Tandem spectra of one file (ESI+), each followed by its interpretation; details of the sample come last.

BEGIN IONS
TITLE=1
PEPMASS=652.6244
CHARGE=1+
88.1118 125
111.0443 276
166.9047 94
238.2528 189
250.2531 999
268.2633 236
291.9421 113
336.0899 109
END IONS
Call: Best ion formula, uncertain: C41H82NO4+. tR 17.4 min. Collision energy 30.
Peaks: 88.1118 C5H14N+; 111.0443 C6H7O2+; 238.2528 C16H32N+; 250.2531 C17H32N+; 268.2633 C17H34NO+

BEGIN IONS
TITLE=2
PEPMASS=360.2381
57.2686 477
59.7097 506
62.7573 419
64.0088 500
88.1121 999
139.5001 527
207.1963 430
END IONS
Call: Best ion formula, uncertain: C18H34NO6+. This ion alone may not settle the call. Some main peaks are unassigned, so the spectrum may be mixed. The spectrum may be mixed. tR 17.4 min. Collision energy 30.

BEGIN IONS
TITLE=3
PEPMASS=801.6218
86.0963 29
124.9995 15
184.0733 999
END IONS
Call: Best ion formula, uncertain: C45H87NO8P+. The spectrum may be mixed. tR 17.4 min. Collision energy 30.

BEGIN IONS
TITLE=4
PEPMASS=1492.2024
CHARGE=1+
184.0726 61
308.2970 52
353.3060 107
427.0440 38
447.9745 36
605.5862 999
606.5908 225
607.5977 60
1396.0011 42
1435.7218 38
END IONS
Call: Best ion formula, uncertain: C84H169N2O14P2+. This ion alone may not settle the call. Some main peaks are unassigned, so the spectrum may be mixed. tR 17.4 min. Collision energy 30.

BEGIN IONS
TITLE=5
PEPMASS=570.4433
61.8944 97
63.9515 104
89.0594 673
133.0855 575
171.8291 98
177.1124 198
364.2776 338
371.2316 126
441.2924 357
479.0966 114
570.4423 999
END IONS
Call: Low-mass fragments fit 133.0855 C6H13O3+, 89.0594 C4H9O2+. Commonly read as 133.0855 (polyethylene glycol unit), 89.0594 (polyethylene glycol unit), though other structures fit. The spectrum may be mixed. tR 17.4 min. Collision energy 30.

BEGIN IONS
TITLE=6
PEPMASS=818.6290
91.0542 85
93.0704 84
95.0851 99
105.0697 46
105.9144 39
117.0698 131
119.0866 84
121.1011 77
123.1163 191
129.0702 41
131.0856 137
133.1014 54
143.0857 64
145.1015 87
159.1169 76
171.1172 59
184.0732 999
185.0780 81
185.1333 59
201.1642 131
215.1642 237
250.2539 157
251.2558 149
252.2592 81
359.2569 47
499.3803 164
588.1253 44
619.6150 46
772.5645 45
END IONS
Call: Low-mass fragments fit 159.1169 C12H15+, 143.0857 C11H11+, 133.1014 C10H13+, 131.0856 C10H11+, 123.1163 C9H15+, 121.1011 C9H13+, 117.0698 C9H9+, 95.0851 C7H11+, 91.0542 C7H7+. tR 17.4 min. Collision energy 30.

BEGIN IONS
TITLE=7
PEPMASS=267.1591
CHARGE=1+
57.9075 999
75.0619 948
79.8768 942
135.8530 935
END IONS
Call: Best ion formula, uncertain: C15H23O4+. A better scan would help confirm this. Some main peaks are unassigned, so the spectrum may be mixed. tR 17.4 min. Collision energy 30.

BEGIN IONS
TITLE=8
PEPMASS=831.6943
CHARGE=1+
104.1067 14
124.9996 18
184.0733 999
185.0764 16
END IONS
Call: Likely formula C47H95N2O7P ([M+H]+, ion C47H96N2O7P+). tR 17.4 min. Collision energy 30.
Peaks: 184.0733 C5H15NO4P+

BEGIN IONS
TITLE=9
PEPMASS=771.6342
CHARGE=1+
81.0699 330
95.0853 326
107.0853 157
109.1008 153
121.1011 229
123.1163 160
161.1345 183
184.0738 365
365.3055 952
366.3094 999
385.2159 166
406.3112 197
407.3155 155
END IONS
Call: Low-mass fragments fit 123.1163 C9H15+, 121.1011 C9H13+, 109.1008 C8H13+, 107.0853 C8H11+, 95.0853 C7H11+, 81.0699 C6H9+. tR 17.4 min. Collision energy 30.

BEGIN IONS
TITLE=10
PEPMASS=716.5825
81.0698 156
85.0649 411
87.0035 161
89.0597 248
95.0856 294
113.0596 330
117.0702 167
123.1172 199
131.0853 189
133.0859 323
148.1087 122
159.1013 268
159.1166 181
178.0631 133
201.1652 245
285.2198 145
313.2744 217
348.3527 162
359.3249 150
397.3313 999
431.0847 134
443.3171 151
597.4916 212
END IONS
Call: Best ion formula, uncertain: C44H78NO6+. tR 17.4 min. Collision energy 30.
Peaks: 81.0698 C6H9+; 85.0649 C5H9O+; 95.0856 C7H11+; 113.0596 C6H9O2+; 117.0702 C9H9+; 123.1172 C9H15+; 131.0853 C10H11+; 159.1013 C8H15O3+; 159.1166 C12H15+; 178.0631 C10H10O3+•; 285.2198 C20H29O+; 397.3313 C24H45O4+

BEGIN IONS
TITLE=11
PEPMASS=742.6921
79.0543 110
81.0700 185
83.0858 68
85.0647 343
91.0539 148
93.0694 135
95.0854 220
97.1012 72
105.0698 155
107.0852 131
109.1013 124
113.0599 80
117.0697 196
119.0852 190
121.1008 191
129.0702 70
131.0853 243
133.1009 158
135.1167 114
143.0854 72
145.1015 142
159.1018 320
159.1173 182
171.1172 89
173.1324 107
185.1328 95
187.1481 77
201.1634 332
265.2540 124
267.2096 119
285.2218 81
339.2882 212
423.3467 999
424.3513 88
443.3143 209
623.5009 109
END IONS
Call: Candidate ion formulas, none certain: C45H92NO6+ (76% of fragment height). The first would be C45H88O6 as [M+NH4]+. Assuming C45H92NO6+: fragments: 339.2882 C21H39O3+, 285.2218 C20H29O+, 267.2096 C20H27+, 201.1634 C15H21+, 187.1481 C14H19+, 185.1328 C14H17+, 173.1324 C13H17+, 171.1172 C13H15+, 159.1173 C12H15+, 159.1018 C8H15O3+, 145.1015 C11H13+, 143.0854 C11H11+, 135.1167 C10H15+, 133.1009 C10H13+, 131.0853 C10H11+, 129.0702 C10H9+, 121.1008 C9H13+, 119.0852 C9H11+, 117.0697 C9H9+, 113.0599 C6H9O2+, 109.1013 C8H13+, 107.0852 C8H11+, 105.0698 C8H9+, 97.1012 C7H13+, 95.0854 C7H11+, 93.0694 C7H9+, 91.0539 C7H7+, 85.0647 C5H9O+, 83.0858 C6H11+, 81.0700 C6H9+, 79.0543 C6H7+. The spectrum may be mixed. tR 17.4 min. Collision energy 30.

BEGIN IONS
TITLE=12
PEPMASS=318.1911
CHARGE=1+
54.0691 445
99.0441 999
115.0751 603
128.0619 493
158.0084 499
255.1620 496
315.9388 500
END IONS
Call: Ion formula C15H28NO6+; adduct and structure open. A better scan would help confirm this. tR 17.4 min. Collision energy 30.
Peaks: 99.0441 C5H7O2+; 115.0751 C6H11O2+; 128.0619 C10H8+•; 158.0084 C5H4NO5+

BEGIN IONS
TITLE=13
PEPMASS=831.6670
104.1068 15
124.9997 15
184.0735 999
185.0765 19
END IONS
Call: [M+H]+ of PC 39:1, C47H92NO8P. The selected precursor is its M+1 isotope peak. The spectrum may be mixed. tR 17.4 min. Collision energy 30.

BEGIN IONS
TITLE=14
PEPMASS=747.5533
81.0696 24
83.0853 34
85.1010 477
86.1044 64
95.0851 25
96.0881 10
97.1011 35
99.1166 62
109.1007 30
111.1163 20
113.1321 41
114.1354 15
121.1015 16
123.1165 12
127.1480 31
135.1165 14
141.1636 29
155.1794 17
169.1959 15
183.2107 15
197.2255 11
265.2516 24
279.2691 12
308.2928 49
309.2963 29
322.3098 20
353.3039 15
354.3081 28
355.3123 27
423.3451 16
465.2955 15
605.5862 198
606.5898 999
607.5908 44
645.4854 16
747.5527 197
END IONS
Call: Best ion formula, uncertain: C46H76NaO6+. This ion alone may not settle the call. Some main peaks are unassigned, so the spectrum may be mixed. The spectrum may be mixed. tR 17.4 min. Collision energy 30.

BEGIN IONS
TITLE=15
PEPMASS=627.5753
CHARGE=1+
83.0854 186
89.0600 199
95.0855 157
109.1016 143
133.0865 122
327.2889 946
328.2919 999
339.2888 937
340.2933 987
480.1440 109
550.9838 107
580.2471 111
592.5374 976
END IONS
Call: Ion formula C38H76NO5+; adduct and structure open. The selected precursor is its M+1 isotope peak. tR 17.4 min. Collision energy 30.

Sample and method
Organism: Caenorhabditis elegans
Mass spectrometer: Thermo Orbitrap ID-X Tribrid
Sample: method: positive mode lipidomics, C18; material: whole worms (day 1 adults); genotype: wild type; time: day 1 adult; medium: NGM plates with OP50, 51 mM NaCl; sample source: C.Elegans tissue
Project: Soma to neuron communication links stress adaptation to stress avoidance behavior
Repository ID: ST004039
